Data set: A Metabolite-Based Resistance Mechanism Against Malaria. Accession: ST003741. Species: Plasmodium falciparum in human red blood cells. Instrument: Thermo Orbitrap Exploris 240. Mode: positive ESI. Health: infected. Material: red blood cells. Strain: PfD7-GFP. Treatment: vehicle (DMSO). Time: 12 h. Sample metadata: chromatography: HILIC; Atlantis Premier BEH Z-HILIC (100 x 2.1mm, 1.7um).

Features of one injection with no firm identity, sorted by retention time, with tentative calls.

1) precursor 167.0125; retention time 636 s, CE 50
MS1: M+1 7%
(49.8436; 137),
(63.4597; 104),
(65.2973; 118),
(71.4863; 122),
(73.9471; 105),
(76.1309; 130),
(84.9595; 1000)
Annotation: Likely inorganic or metal-containing ion. A better scan would help confirm this.

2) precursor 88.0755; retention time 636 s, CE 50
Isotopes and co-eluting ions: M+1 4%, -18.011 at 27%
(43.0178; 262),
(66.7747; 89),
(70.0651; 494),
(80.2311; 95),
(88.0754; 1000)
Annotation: Ion formula C4H10NO+; adduct and structure open. May be an in-source fragment.
Peaks: 88.0754 C4H10NO+ (precursor); 70.0651 C4H8N+ loss of H2O; 43.0178 C2H3O+ loss of C2H7N

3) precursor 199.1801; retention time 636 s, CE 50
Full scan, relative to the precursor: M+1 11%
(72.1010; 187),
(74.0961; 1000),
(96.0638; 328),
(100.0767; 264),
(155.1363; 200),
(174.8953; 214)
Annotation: Tentative composition C11H23N2O+.

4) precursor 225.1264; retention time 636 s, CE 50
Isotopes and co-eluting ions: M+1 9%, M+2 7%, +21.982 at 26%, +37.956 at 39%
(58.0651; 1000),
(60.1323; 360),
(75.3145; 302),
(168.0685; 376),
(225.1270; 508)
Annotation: Ion formula C8H21N2O3S+; adduct and structure open.
Chance of each structure for C8H21N2O3S [M]+: 3-aminopropyl-dimethyl-(3-sulfopropyl)azanium, C[N+](C)(CCCN)CCCS(=O)(=O)O 0.30; something else 0.70
Peaks: 225.1270 C8H21N2O3S+ (precursor); 168.0685 C5H14NO3S+ loss of C3H7N; 58.0651 C3H8N+ loss of C5H13NO3S

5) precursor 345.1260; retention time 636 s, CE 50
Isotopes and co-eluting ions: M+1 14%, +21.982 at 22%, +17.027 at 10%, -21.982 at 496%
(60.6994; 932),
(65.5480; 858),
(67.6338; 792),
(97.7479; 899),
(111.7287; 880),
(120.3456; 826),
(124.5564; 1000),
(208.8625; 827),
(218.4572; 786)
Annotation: Tentative composition C12H22N2NaO8+. This ion alone may not settle the call. Much of the strong signal is not assigned to this ion.

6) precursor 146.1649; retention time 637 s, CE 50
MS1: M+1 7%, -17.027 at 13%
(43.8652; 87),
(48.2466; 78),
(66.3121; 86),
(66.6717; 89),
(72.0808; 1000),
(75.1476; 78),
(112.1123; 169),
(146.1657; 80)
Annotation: [M+H]+ of C7H19N3; probably spermidine, NCCCCNCCCN or a near isomer.
Chance of each structure for C7H19N3 [M+H]+: spermidine, NCCCCNCCCN 0.47; something else 0.53
Peaks: 146.1657 C7H20N3+ (precursor); 72.0808 C4H10N+ loss of C3H10N2

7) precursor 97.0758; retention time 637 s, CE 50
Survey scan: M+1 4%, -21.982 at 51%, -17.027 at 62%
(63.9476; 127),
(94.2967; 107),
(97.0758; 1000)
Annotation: Ion formula C5H9N2+; adduct and structure open. A better scan would help confirm this.

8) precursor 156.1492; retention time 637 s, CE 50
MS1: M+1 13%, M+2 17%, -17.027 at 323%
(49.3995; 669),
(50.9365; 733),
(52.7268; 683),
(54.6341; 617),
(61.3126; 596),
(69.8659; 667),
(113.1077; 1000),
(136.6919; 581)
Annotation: Ion formula C8H18N3+; adduct and structure open. A better scan would help confirm this. Much of the strong signal is not assigned to this ion.

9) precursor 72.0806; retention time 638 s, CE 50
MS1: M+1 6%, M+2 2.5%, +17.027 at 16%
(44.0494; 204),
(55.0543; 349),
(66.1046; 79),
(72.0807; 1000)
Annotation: Ion C4H10N+, likely [M+H]+ of C4H9N; structure open.
Chance of each structure for C4H9N [M+H]+: Pyrrolidine, C1CCNC1 0.18; butan-1-imine, CCCC=N 0.03; something else 0.79
Peaks: 72.0807 C4H10N+ (precursor); 55.0543 C4H7+ loss of NH3; 44.0494 C2H6N+ loss of C2H4

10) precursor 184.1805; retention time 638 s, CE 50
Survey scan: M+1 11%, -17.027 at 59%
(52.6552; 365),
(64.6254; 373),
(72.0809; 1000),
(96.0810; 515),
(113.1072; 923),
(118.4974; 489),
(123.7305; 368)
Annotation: Ion formula C10H22N3+; adduct and structure open.
Peaks: 113.1072 C6H13N2+ loss of C4H9N; 96.0810 C6H10N+ loss of C4H12N2; 72.0809 C4H10N+ loss of C6H12N2

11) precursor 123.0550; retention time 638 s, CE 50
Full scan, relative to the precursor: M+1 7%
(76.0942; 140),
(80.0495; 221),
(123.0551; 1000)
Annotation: Ion C6H7N2O+, likely [M+H]+ of C6H6N2O; structure open. A better scan would help confirm this.
Chance of each structure for C6H6N2O [M+H]+: Nicotinamide, NC(=O)c1cccnc1 0.39; Isonicotinamide, NC(=O)c1ccncc1 0.07; 4H-pyrrolo[1,2-e][1,2,5]oxadiazine, C1=NOc2cccn2C1 0.06; something else 0.48
Peaks: 123.0551 C6H7N2O+ (precursor); 80.0495 C5H6N+ loss of HNCO

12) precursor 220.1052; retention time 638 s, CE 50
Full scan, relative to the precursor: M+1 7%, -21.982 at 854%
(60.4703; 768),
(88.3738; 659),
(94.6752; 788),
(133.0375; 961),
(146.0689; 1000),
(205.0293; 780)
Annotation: Tentative composition C9H15N3NaO2+. Much of the strong signal is not assigned to this ion.

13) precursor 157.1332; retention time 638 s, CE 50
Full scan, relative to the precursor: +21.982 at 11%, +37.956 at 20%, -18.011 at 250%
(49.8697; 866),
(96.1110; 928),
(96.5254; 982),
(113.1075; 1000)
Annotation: Ion formula C8H17N2O+; adduct and structure open. A better scan would help confirm this. Much of the strong signal is not assigned to this ion.

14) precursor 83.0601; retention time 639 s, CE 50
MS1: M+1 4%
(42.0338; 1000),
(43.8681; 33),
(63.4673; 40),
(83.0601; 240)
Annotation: Ion formula C4H7N2+; adduct and structure open. A better scan would help confirm this.
Peaks: 83.0601 C4H7N2+ (precursor); 42.0338 C2H4N+ loss of C2H3N

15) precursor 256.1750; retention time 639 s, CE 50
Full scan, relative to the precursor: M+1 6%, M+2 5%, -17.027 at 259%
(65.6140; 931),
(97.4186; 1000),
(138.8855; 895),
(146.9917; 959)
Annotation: Tentative composition C10H26NO6+. This ion alone may not settle the call. Much of the strong signal is not assigned to this ion.

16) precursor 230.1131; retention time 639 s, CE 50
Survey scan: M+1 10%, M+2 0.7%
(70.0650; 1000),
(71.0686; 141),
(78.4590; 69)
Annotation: Ion formula C9H16N3O4+; adduct and structure open.
Peaks: 70.0650 C4H8N+ loss of C5H8N2O4

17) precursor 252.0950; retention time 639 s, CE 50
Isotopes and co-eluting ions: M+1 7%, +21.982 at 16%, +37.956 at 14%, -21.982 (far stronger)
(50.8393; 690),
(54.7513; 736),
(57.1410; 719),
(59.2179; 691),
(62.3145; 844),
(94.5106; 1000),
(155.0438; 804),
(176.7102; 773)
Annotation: Ion formula C9H15N3NaO4+; adduct and structure open. This ion alone may not settle the call. Much of the strong signal is not assigned to this ion.

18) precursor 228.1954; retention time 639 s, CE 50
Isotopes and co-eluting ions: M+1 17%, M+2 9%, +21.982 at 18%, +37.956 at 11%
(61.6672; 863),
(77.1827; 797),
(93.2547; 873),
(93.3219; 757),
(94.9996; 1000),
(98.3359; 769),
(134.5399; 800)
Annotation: Ion formula C13H26NO2+; adduct and structure open. A better scan would help confirm this. Much of the strong signal is not assigned to this ion.

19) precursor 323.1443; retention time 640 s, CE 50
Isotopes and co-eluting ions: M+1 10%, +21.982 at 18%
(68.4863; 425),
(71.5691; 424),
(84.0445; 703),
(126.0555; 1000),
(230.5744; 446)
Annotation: Ion formula C12H23N2O8+; adduct and structure open.
Peaks: 126.0555 C6H8NO2+ loss of C6H15NO6; 84.0445 C4H6NO+
